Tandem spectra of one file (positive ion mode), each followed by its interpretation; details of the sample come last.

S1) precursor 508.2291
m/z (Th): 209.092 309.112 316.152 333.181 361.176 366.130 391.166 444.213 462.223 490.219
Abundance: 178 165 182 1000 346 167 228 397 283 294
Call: Likely formula C24H33N3O9 ([M+H]+, ion C24H34N3O9+). Retention 4.0 min.
Peaks:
  209.092 C10H13N2O3+
  316.152 C15H24O7+•
  333.181 C18H25N2O4+
  361.176 C19H25N2O5+
  366.130 C16H20N3O7+
  391.166 C23H23N2O4+
  444.213 C23H30N3O6+
  462.223 C23H32N3O7+
  490.219 C24H32N3O8+

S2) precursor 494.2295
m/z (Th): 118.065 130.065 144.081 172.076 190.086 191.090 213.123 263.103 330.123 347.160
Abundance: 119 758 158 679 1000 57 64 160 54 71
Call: Ion formula probably C27H32N3O6+. Retention 4.0 min.
Peaks:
  118.065 C8H8N+
  130.065 C9H8N+
  144.081 C10H10N+
  172.076 C11H10NO+
  190.086 C11H12NO2+
  213.123 C10H17N2O3+
  263.103 C13H15N2O4+
  330.123 C20H16N3O2+
  347.160 C18H23N2O5+

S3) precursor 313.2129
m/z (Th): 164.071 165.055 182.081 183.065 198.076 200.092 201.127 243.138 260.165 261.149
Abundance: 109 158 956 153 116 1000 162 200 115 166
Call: Ion formula probably C16H29N2O4+. Retention 4.0 min.
Peaks:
  164.071 C9H10NO2+
  165.055 C9H9O3+
  182.081 C9H12NO3+
  183.065 C9H11O4+
  198.076 C9H12NO4+
  200.092 C9H14NO4+
  201.127 C14H17O+
  260.165 C16H22NO2+

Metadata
Sample origin: Streptomyces sp.
Acquired on: Q Exactive
Medium: ISP-2 agar
Time: 14 days
Method: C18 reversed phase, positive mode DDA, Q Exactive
Extract: methanol
Material: culture extract
Title: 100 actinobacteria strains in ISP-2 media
